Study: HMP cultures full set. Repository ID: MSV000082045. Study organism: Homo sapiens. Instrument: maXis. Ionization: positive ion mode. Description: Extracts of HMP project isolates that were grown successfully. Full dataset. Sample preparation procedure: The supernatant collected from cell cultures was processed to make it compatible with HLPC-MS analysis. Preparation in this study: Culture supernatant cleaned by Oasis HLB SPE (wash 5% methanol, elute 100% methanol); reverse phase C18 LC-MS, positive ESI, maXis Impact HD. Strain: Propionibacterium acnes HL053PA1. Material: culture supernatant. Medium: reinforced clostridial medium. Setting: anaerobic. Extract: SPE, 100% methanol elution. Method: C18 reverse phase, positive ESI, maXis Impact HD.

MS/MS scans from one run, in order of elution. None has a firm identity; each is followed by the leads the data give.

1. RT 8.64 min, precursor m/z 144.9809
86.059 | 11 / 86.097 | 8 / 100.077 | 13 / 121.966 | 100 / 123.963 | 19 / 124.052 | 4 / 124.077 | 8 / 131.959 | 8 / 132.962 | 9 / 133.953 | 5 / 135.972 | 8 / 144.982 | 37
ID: Likely inorganic or metal-containing ion. Estimated probability 0.80.

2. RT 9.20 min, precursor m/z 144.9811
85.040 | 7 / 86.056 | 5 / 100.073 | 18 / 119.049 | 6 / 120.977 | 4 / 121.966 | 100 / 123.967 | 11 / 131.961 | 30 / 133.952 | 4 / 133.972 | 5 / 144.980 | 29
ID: Likely inorganic or metal-containing ion. Estimated probability 0.80.

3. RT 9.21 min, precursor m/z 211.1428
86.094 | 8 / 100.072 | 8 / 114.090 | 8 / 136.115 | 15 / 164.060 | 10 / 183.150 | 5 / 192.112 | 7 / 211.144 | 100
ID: Composition C11H19N2O2+; not identified further. A better scan would help confirm this.

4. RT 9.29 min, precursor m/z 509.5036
225.232 | 6 C14H29N2+ / 226.211 | 14 / 253.264 | 26 C16H33N2+ / 254.246 | 100 C16H32NO+ / 255.246 | 21 / 271.273 | 59 C16H35N2O+ / 272.275 | 7 / 281.296 | 17 C18H37N2+ / 282.277 | 94 C18H36NO+ / 283.171 | 7 / 283.289 | 18 / 284.292 | 6 / 299.305 | 49 C18H39N2O+ / 300.304 | 8 / 309.326 | 8 C20H41N2+ / 327.331 | 14 / 492.522 | 6 / 509.505 | 56 precursor
ID: [M+H]+ of C32H64N2O2; probably N-[2-(tetradecanoylamino)ethyl]hexadecanamide, CCCCCCCCCCCCCCCC(=O)NCCNC(=O)CCCCCCCCCCCCC or a near isomer. Class: Fatty Acyls. Estimated probability 0.75.
Candidates for C32H64N2O2 [M+H]+, with the chance of each: N-[2-(tetradecanoylamino)ethyl]hexadecanamide, CCCCCCCCCCCCCCCC(=O)NCCNC(=O)CCCCCCCCCCCCC, p=0.75 | not listed, p=0.25

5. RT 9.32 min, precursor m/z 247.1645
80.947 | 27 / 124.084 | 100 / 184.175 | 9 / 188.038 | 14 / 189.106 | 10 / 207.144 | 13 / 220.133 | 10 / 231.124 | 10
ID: Best ion formula, uncertain: C12H19N6+. A better scan would help confirm this. Much of the strong signal is not assigned to this ion.

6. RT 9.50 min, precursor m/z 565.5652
99.113 | 2 / 110.092 | 2 / 281.295 | 35 C18H37N2+ / 282.279 | 93 C18H36NO+ / 283.283 | 20 / 299.304 | 53 C18H39N2O+ / 300.304 | 7 / 309.326 | 29 C20H41N2+ / 310.310 | 91 C20H40NO+ / 310.375 | 2 / 311.312 | 19 / 312.339 | 2 / 327.337 | 50 C20H43N2O+ / 328.335 | 11 / 329.349 | 3 / 547.556 | 3 / 562.386 | 3 / 565.567 | 100 precursor
ID: [M+H]+ of C36H72N2O2; probably N-[2-(hexadecanoylamino)ethyl]octadecanamide, CCCCCCCCCCCCCCCCCC(=O)NCCNC(=O)CCCCCCCCCCCCCCC or a near isomer. Estimated probability 0.72.
Candidates for C36H72N2O2 [M+H]+, with the chance of each: N-[2-(hexadecanoylamino)ethyl]octadecanamide, CCCCCCCCCCCCCCCCCC(=O)NCCNC(=O)CCCCCCCCCCCCCCC, p=0.72 | not listed, p=0.28

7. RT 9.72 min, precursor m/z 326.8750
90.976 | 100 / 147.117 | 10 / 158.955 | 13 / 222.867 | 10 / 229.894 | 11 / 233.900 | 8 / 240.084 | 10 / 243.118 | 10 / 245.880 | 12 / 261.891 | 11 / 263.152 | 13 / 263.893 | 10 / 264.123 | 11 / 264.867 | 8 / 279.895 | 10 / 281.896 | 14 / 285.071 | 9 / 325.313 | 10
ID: Probably not a sample metabolite as such: salt cluster ion, C2H4O4Cl2F3Na3K+. A better scan would help confirm this. Estimated probability 0.90.

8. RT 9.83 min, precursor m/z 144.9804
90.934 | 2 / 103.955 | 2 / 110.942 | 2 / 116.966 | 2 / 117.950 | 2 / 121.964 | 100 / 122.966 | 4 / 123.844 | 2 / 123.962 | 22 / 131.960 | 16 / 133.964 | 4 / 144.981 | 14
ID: Likely inorganic or metal-containing ion. Estimated probability 0.80.

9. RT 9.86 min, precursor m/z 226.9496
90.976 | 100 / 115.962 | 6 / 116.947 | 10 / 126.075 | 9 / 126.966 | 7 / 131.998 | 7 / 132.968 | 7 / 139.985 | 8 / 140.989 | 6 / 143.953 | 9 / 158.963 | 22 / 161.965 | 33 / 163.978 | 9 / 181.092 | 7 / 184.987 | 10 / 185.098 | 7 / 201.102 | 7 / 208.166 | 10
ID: Probably not a sample metabolite as such: salt cluster ion, C3H3O6Na4+. A better scan would help confirm this. Estimated probability 0.95.

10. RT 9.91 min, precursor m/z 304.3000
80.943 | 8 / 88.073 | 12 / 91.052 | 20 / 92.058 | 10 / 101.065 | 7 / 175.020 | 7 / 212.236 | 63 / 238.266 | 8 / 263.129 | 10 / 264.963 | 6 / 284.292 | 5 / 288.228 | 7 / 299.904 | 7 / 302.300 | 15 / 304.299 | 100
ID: Composition C21H38N+; not identified further.

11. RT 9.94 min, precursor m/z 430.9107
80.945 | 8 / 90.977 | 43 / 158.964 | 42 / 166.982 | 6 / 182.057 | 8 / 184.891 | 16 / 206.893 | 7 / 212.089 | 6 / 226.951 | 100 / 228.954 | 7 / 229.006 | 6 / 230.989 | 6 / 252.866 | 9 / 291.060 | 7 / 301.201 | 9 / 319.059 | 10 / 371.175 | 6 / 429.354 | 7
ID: Likely inorganic or metal-containing ion. Estimated probability 0.80.

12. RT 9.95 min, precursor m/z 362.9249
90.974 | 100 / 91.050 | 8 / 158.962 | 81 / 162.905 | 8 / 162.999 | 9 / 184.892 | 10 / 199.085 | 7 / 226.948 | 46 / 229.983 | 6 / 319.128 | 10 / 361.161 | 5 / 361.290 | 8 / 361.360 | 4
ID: Likely inorganic or metal-containing ion. Estimated probability 0.80.

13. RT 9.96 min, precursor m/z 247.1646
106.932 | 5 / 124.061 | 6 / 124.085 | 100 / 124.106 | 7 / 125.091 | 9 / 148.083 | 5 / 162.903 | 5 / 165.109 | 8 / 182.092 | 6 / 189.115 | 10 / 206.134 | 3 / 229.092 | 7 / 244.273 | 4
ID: Best ion formula, uncertain: C12H19N6+. A better scan would help confirm this. Much of the strong signal is not assigned to this ion.

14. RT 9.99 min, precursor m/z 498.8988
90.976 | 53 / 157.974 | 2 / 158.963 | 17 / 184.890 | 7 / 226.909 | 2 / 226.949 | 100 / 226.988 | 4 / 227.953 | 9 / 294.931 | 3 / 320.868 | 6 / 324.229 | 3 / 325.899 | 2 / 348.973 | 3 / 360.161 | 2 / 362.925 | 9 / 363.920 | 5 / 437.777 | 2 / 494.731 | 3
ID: Likely inorganic or metal-containing ion. Estimated probability 0.80.

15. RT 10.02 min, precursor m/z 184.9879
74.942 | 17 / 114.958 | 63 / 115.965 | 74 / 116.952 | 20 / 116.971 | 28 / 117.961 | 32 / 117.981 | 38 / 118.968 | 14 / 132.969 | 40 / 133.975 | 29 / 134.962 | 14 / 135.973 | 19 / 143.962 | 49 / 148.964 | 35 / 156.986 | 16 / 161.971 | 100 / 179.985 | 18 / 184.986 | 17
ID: Likely inorganic or metal-containing ion. Estimated probability 0.80.

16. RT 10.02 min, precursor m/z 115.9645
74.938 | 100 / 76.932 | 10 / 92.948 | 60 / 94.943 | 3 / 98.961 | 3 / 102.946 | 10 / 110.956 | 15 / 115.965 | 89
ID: Likely inorganic or metal-containing ion. Estimated probability 0.80.
